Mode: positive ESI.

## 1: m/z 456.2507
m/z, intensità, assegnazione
456.249, 999, C25H34N3O5+ precursor
206.117, 415, C12H16NO2+
222.113, 328, C12H16NO3+
294.217, 241, C16H28N3O2+ loss of C9H6O3
310.215, 146, C18H30O4+•
439.185, 140, 
135.044, 134, C8H7O2+
201.057, 134, 
116.071, 130, C5H10NO2+
292.205, 118, C21H26N+ loss of C4H8N2O5
Assignment: Best ion formula, uncertain: C25H34N3O5+. A better scan would help confirm this. tR 2.4 min.

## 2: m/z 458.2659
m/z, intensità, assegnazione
458.264, 999, C25H36N3O5+ precursor
222.112, 200, C12H16NO3+
456.249, 176, 
206.117, 134, C12H16NO2+
439.182, 85, 
277.193, 58, C16H25N2O2+ loss of C9H11NO3
310.211, 54, 
294.216, 51, 
440.189, 51, 
123.044, 49, C7H7O2+
Assignment: C25H36N3O5+; most likely C25H35N3O5 as [M+H]+. No structure assigned. Likely class: Phenols. A better scan would help confirm this. tR 2.4 min.

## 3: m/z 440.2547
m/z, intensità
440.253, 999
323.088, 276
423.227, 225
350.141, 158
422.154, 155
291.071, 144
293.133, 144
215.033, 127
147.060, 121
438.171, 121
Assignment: Best ion formula, uncertain: C25H34N3O4+. A better scan would help confirm this. tR 2.4 min.

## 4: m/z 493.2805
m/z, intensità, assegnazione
493.282, 999, C28H37N4O4+ precursor
155.117, 233, C8H15N2O+
265.086, 215, C17H13O3+
466.268, 143, 
225.091, 123, C15H13O2+
229.202, 99, C11H25N4O+
251.071, 93, C16H11O3+
112.112, 64, C7H14N+
266.090, 60, 
119.051, 56, 
Assignment: [M+H]+ of C28H36N4O4; a weak lead is O=C1C2c3cc(ccc3OC2c2ccc(O)cc2)C2CC(O)=NCCCN1CCCCNCCCN2 or something close to it. A better scan would help confirm this. tR 2.4 min.
Structure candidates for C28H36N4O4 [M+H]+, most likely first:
- O=C1C2c3cc(ccc3OC2c2ccc(O)cc2)C2CC(O)=NCCCN1CCCCNCCCN2, p=0.34
- O=C1CC2NCCCNCCCCN(CCCN1)C(=O)C1c3c(cccc32)OC1c1ccc(O)cc1, p=0.10
- O=C1CC2NCCCNCCCCN(CCCN1)C(=O)C=Cc1ccc(O)c(c1)Oc1ccc2cc1, p=0.05
- other, p=0.51

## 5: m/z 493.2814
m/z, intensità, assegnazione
493.281, 999, C28H37N4O4+ precursor
265.085, 123, C17H13O3+
251.070, 60, C16H11O3+
155.118, 53, C8H15N2O+
229.201, 36, 
266.090, 32, 
225.091, 27, C15H13O2+
466.263, 26, 
129.137, 24, 
119.050, 22, 
Assignment: [M+H]+ of C28H36N4O4; a weak lead is O=C1CC2NCCCNCCCCN(CCCN1)C(=O)C1c3c(cccc32)OC1c1ccc(O)cc1 or something close to it. tR 2.4 min.
Structure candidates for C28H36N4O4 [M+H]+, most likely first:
- O=C1C2c3cc(ccc3OC2c2ccc(O)cc2)C2CC(O)=NCCCN1CCCCNCCCN2, p=0.27
- O=C1CC2NCCCNCCCCN(CCCN1)C(=O)C=Cc1ccc(O)c(c1)Oc1ccc2cc1, p=0.15
- O=C1CC2NCCCNCCCCN(CCCN1)C(=O)C1c3c(cccc32)OC1c1ccc(O)cc1, p=0.14
- other, p=0.44

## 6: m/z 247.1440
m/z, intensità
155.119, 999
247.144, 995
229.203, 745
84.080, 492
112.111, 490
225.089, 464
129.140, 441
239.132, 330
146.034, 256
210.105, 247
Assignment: Best ion formula, uncertain: C14H19N2O2+. A better scan would help confirm this. tR 2.4 min.

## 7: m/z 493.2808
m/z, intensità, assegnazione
493.281, 999, C28H37N4O4+ precursor
265.085, 119, C17H13O3+
251.070, 64, C16H11O3+
155.118, 57, C8H15N2O+
229.202, 42, C11H25N4O+
464.254, 30, C27H34N3O4+ loss of CH3N
120.058, 28, 
129.139, 24, C7H17N2+
266.089, 21, 
214.190, 20, 
Assignment: [M+H]+ of C28H36N4O4; a weak lead is O=C1CC2NCCCNCCCCN(CCCN1)C(=O)C1c3c(cccc32)OC1c1ccc(O)cc1 or something close to it. tR 2.4 min.
Structure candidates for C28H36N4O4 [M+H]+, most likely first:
- O=C1C2c3cc(ccc3OC2c2ccc(O)cc2)C2CC(O)=NCCCN1CCCCNCCCN2, p=0.27
- O=C1CC2NCCCNCCCCN(CCCN1)C(=O)C=Cc1ccc(O)c(c1)Oc1ccc2cc1, p=0.15
- O=C1CC2NCCCNCCCCN(CCCN1)C(=O)C1c3c(cccc32)OC1c1ccc(O)cc1, p=0.14
- other, p=0.44

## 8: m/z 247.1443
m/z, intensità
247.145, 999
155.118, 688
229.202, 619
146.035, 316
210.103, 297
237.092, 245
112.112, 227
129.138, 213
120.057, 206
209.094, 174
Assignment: Best ion formula, uncertain: C14H19N2O2+. A better scan would help confirm this. tR 2.4 min.

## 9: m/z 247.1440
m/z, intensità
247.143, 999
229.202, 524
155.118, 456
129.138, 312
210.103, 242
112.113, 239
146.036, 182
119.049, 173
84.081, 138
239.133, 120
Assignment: Best ion formula, uncertain: C14H19N2O2+. A better scan would help confirm this. tR 2.5 min.

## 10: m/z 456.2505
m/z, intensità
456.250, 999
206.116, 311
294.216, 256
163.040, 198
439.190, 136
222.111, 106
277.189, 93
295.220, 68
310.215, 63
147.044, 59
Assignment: Best ion formula, uncertain: C25H34N3O5+. A better scan would help confirm this. tR 2.5 min.

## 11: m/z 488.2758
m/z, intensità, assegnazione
265.087, 999, C17H13O3+
251.071, 404, C16H11O3+
488.273, 374, C26H38N3O6+ precursor
236.129, 358, C13H18NO3+
155.120, 304, 
464.258, 236, 
120.056, 204, C6H6N3+
119.049, 201, C8H7O+
229.204, 179, 
247.076, 130, C17H11O2+
Assignment: C26H38N3O6+; most likely C26H37N3O6 as [M+H]+. No structure assigned. Likely class: Phenols. A better scan would help confirm this. tR 2.5 min.

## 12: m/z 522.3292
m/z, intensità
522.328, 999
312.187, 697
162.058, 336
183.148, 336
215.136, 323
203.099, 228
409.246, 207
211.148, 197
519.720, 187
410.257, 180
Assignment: Composition C26H44N5O6+; not identified further. A better scan would help confirm this. tR 2.5 min.

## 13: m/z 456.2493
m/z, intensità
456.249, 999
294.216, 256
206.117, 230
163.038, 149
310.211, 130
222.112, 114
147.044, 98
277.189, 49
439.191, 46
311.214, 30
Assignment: C25H34N3O5+; most likely C25H33N3O5 as [M+H]+. No structure assigned. tR 2.5 min.

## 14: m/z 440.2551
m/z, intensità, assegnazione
440.254, 999, C25H34N3O4+ precursor
206.118, 388, C12H16NO2+
294.218, 319, C16H28N3O2+ loss of C9H6O2
147.044, 308, C9H7O2+
438.235, 186, 
277.194, 123, 
350.143, 74, 
126.055, 55, C6H8NO2+
119.049, 49, C8H7O+
231.056, 37, 
Assignment: C25H34N3O4+; most likely C25H33N3O4 as [M+H]+. No structure assigned. tR 2.5 min.
Structure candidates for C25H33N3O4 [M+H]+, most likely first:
- O=C(C=Cc1ccc(O)cc1)NCCCCNCCCNC(=O)CCc1ccc(O)cc1 (in silico), p=0.20
- other, p=0.80

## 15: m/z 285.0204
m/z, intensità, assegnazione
156.011, 999, C6H6NO2S+ (*S(=O)(=O)c1ccc(N)cc1)
285.018, 460, 
108.046, 248, 
92.050, 163, C6H6N+ (*c1ccc(N)cc1)
130.018, 59, 
93.055, 55, 
157.016, 54, 
158.013, 45, C5H5ClN3O+ loss of C5H5NOS
283.120, 43, 
137.058, 36, 
Assignment: [M+H]+ of C10H9ClN4O2S, probably Sulfachloropyridazine, Nc1ccc(S(=O)(=O)Nc2ccc(Cl)nn2)cc1. Likely class: Benzene and substituted derivatives. tR 2.5 min.
Structure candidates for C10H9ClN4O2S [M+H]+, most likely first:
- Sulfachloropyridazine, Nc1ccc(S(=O)(=O)Nc2ccc(Cl)nn2)cc1, p=0.87
- Sulfaclozine, Nc1ccc(S(=O)(=O)Nc2cncc(Cl)n2)cc1, p=0.04
- other, p=0.09

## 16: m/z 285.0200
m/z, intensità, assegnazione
156.011, 999, C6H6NO2S+ (*S(=O)(=O)c1ccc(N)cc1)
285.020, 519, C10H10ClN4O2S+ precursor
92.050, 205, C6H6N+ (*c1ccc(N)cc1)
108.044, 144, C6H6NO+ loss of C4H4ClN3OS
157.015, 54, 
261.114, 44, 
130.021, 43, 
267.024, 33, 
254.134, 26, 
157.963, 26, 
Assignment: [M+H]+ of C10H9ClN4O2S, probably Sulfachloropyridazine, Nc1ccc(S(=O)(=O)Nc2ccc(Cl)nn2)cc1. Likely class: Benzene and substituted derivatives. tR 2.5 min.
Structure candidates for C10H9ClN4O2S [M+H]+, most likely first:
- Sulfachloropyridazine, Nc1ccc(S(=O)(=O)Nc2ccc(Cl)nn2)cc1, p=0.88
- Sulfaclozine, Nc1ccc(S(=O)(=O)Nc2cncc(Cl)n2)cc1, p=0.04
- other, p=0.08

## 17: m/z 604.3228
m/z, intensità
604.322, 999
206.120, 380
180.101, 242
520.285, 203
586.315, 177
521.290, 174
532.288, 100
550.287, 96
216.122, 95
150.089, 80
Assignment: Precursor loses H2O to 586.315. No formula scored well. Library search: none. tR 2.6 min.

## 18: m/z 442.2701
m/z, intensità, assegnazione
442.270, 999, C25H36N3O4+ precursor
206.117, 401, C12H16NO2+
294.217, 109, C16H28N3O2+ loss of C9H8O2
440.254, 107, 
207.120, 72, 
277.192, 69, C16H25N2O2+ loss of C9H11NO2
205.134, 62, C12H17N2O+
276.208, 55, C16H26N3O+ loss of C9H10O3
425.243, 42, C25H33N2O4+ loss of NH3
147.043, 41, C9H7O2+
Assignment: C25H36N3O4+; most likely C25H35N3O4 as [M+H]+. No structure assigned. Likely class: Phenols. tR 2.6 min.
Structure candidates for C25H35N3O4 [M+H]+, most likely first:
- NCCCCN(CCCNC(=O)CCc1ccc(O)cc1)C(=O)CCc1ccc(O)cc1 (in silico), p=0.11
- O=C(CCc1ccc(O)cc1)NCCCCNCCCNC(=O)CCc1ccc(O)cc1 (in silico), p=0.05
- other, p=0.84

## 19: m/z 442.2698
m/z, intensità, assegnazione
442.270, 999, C25H36N3O4+ precursor
206.117, 328, C12H16NO2+
294.217, 61, C16H28N3O2+ loss of C9H8O2
205.133, 56, C12H17N2O+
277.192, 54, C16H25N2O2+ loss of C9H11NO2
276.206, 51, C16H26N3O+ loss of C9H10O3
207.120, 42, 
440.254, 38, 
425.244, 35, C25H33N2O4+ loss of NH3
220.133, 21, C13H18NO2+
Assignment: C25H36N3O4+; most likely C25H35N3O4 as [M+H]+. No structure assigned. Likely class: Phenols. tR 2.6 min.
Structure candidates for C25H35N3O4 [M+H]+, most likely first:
- NCCCCN(CCCNC(=O)CCc1ccc(O)cc1)C(=O)CCc1ccc(O)cc1 (in silico), p=0.11
- O=C(CCc1ccc(O)cc1)NCCCCNCCCNC(=O)CCc1ccc(O)cc1 (in silico), p=0.05
- other, p=0.84

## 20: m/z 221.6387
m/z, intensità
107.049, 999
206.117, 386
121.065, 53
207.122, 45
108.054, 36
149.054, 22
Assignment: No formula scored well. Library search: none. tR 2.6 min.

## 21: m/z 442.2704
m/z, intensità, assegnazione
442.269, 999, C25H36N3O4+ precursor
206.117, 282, C12H16NO2+
205.134, 53, C12H17N2O+
277.190, 47, 
207.120, 43, 
425.240, 43, 
276.205, 38, 
294.217, 34, C16H28N3O2+ loss of C9H8O2
220.133, 21, C13H18NO2+
440.253, 17, 
Assignment: C25H36N3O4+; most likely C25H35N3O4 as [M+H]+. No structure assigned. Likely class: Phenols. tR 2.6 min.
Structure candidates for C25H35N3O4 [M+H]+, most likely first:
- NCCCCN(CCCNC(=O)CCc1ccc(O)cc1)C(=O)CCc1ccc(O)cc1 (in silico), p=0.11
- O=C(CCc1ccc(O)cc1)NCCCCNCCCNC(=O)CCc1ccc(O)cc1 (in silico), p=0.05
- other, p=0.84

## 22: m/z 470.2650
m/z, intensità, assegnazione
470.265, 999, C26H36N3O5+ precursor
177.056, 298, 
236.129, 242, C13H18NO3+
294.217, 240, C16H28N3O2+ loss of C10H8O3
324.228, 210, C17H30N3O3+ loss of C9H6O2
206.119, 209, 
147.044, 204, C9H7O2+
253.157, 84, C16H19N3+•
295.222, 59, 
207.123, 50, 
Assignment: C26H36N3O5+; most likely C26H35N3O5 as [M+H]+. No structure assigned. Likely class: Cinnamic acids and derivatives. tR 2.6 min.

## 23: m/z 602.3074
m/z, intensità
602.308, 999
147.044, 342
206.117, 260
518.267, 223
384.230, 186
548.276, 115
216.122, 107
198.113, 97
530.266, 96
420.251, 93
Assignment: Precursor loses 3 H2O to 548.276. No formula scored well. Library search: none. tR 2.6 min.

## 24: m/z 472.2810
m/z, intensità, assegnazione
472.281, 999, C26H38N3O5+ precursor
236.128, 199, C13H18NO3+
206.118, 133, C12H16NO2+
470.263, 106, 
137.059, 87, C8H9O2+
324.229, 58, C17H30N3O3+ loss of C9H8O2
235.144, 40, C13H19N2O2+
455.253, 37, C26H35N2O5+ loss of NH3
307.201, 35, C17H27N2O3+ loss of C9H11NO2
294.217, 32, C16H28N3O2+ loss of C10H10O3
Assignment: Best ion formula, uncertain: C26H38N3O5+. tR 2.6 min.
Structure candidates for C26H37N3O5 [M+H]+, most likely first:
- COc1cc(CCC(=O)NCCCN(CCCCN)C(=O)CCc2ccc(O)cc2)ccc1O (in silico), p=0.07
- COc1cc(CCC(=O)NCCCCNCCCNC(=O)CCc2ccc(O)cc2)ccc1O (in silico), p=0.03
- other, p=0.90

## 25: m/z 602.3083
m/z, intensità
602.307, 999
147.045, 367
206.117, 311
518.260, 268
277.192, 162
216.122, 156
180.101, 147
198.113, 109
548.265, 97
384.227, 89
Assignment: No formula scored well. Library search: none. tR 2.6 min.

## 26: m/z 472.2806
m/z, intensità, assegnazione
472.281, 999, C26H38N3O5+ precursor
236.127, 290, C13H18NO3+
206.117, 209, C12H16NO2+
137.060, 106, C8H9O2+
277.192, 75, C16H25N2O2+ loss of C10H13NO3
235.143, 68, 
306.216, 66, 
455.257, 60, C26H35N2O5+ loss of NH3
294.214, 48, 
307.201, 45, C17H27N2O3+ loss of C9H11NO2
Assignment: Best ion formula, uncertain: C26H38N3O5+. tR 2.7 min.
Structure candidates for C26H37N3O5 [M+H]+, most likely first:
- COc1cc(CCC(=O)NCCCN(CCCCN)C(=O)CCc2ccc(O)cc2)ccc1O (in silico), p=0.07
- COc1cc(CCC(=O)NCCCCNCCCNC(=O)CCc2ccc(O)cc2)ccc1O (in silico), p=0.03
- other, p=0.90

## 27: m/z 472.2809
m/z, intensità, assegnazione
472.279, 999, C26H38N3O5+ precursor
236.128, 315, C13H18NO3+
206.118, 198, C12H16NO2+
137.060, 84, C8H9O2+
324.229, 75, C17H30N3O3+ loss of C9H8O2
307.200, 61, 
235.142, 59, 
455.254, 51, C26H35N2O5+ loss of NH3
237.131, 49, 
306.217, 44, C17H28N3O2+ loss of C9H10O3
Assignment: Best ion formula, uncertain: C26H38N3O5+. tR 2.7 min.
Structure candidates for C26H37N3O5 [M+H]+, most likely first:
- COc1cc(CCC(=O)NCCCN(CCCCN)C(=O)CCc2ccc(O)cc2)ccc1O (in silico), p=0.07
- COc1cc(CCC(=O)NCCCCNCCCNC(=O)CCc2ccc(O)cc2)ccc1O (in silico), p=0.03
- other, p=0.90

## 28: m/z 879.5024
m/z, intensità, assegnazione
440.255, 999, C25H34N3O4+
441.258, 275, 
206.118, 218, C12H16NO2+
294.216, 189, 
147.044, 123, C9H7O2+
277.190, 89, 
442.264, 59, 
295.219, 43, 
423.224, 25, 
276.207, 20, 
Assignment: Best ion formula, uncertain: C50H67N6O8+. tR 2.7 min.

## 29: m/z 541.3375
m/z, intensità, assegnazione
541.339, 999, C30H45N4O5+ precursor
206.116, 260, C10H14N4O+•
171.149, 224, C9H19N2O+
277.191, 120, C16H25N2O2+
425.245, 71, C25H33N2O4+ loss of C5H12N2O
100.076, 68, C5H10NO+
220.116, 65, 
375.291, 40, C24H39O3+ loss of C6H6N4O2
282.027, 35, 
448.082, 35, 
Assignment: C30H45N4O5+; most likely C30H44N4O5 as [M+H]+. No structure assigned. Likely class: Phenols. A better scan would help confirm this. tR 2.7 min.
Structure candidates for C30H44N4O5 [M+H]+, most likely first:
- CC(=O)NCCCNCCCCN(CCCNC(=O)CCc1ccc(O)cc1)C(=O)CCc1ccc(O)cc1 (in silico), p=0.14
- other, p=0.86

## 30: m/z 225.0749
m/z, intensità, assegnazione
207.065, 999, C11H11O4+ loss of H2O
175.038, 452, 
208.064, 162, 
192.041, 116, 
119.049, 112, C8H7O+ loss of C3H6O4
147.044, 107, C9H7O2+ coumaroyl acylium
176.044, 107, 
134.031, 89, 
121.052, 80, 
200.947, 61, 
Assignment: [M+H]+ of C11H12O5, probably Sinapic acid, COc1cc(C=CC(=O)O)cc(OC)c1O. Likely class: Cinnamic acids and derivatives. A better scan would help confirm this. tR 2.7 min.
Structure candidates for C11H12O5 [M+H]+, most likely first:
- Sinapic acid, COc1cc(C=CC(=O)O)cc(OC)c1O, p=0.72
- 3-(4-hydroxy-2,5-dimethoxyphenyl)prop-2-enoic acid, COc1cc(C=CC(=O)O)c(OC)cc1O, p=0.03
- 3-(3,4-dihydroxy-5-methoxyphenyl)-2-methylprop-2-enoic acid, COc1cc(C=C(C)C(=O)O)cc(O)c1O, p=0.03
- other, p=0.22

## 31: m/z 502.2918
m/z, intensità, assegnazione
502.292, 999, C27H40N3O6+ precursor
236.127, 536, C13H18NO3+
235.144, 295, C13H19N2O2+
237.131, 172, 
137.060, 163, C8H9O2+
307.201, 132, C17H27N2O3+ loss of C10H13NO3
324.239, 92, C15H34NO6+ loss of C12H6N2
500.269, 91, 
423.018, 63, 
177.054, 58, C10H9O3+
Assignment: Best ion formula, uncertain: C27H40N3O6+. tR 2.7 min.

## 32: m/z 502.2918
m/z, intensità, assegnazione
502.292, 999, C27H40N3O6+ precursor
236.128, 266, C13H18NO3+
137.059, 190, C8H9O2+
162.056, 153, C9H8NO2+
307.204, 125, C20H25N3+•
237.132, 113, 
235.141, 99, 
306.213, 80, 
324.228, 62, C17H30N3O3+ loss of C10H10O3
486.262, 61, C26H36N3O6+ loss of CH4
Assignment: Best ion formula, uncertain: C27H40N3O6+. A better scan would help confirm this. tR 2.7 min.

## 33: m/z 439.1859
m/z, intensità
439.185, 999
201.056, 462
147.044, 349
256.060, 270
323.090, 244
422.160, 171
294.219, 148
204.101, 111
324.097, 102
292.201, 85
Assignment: Composition C24H27N2O6+; not identified further. A better scan would help confirm this. tR 2.7 min.

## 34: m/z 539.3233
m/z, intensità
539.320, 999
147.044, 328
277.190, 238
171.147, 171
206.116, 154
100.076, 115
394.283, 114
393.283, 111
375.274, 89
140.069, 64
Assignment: By mass alone: 100.076 C5H10NO+. No formula scored well. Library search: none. tR 2.8 min.

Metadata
Organism or sample type: Homo sapiens
Instrument: impact
Study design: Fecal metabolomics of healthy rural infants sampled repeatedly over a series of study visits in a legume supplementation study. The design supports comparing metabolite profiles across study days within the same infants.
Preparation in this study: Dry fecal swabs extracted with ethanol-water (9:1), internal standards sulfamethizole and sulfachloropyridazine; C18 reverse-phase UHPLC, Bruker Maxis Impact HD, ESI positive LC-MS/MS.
Clinical group: healthy
Material: feces
Extract: ethanol-water (9:1)
Time: day 0
Method: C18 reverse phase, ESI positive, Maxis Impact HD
Study: Malawi Legume Study
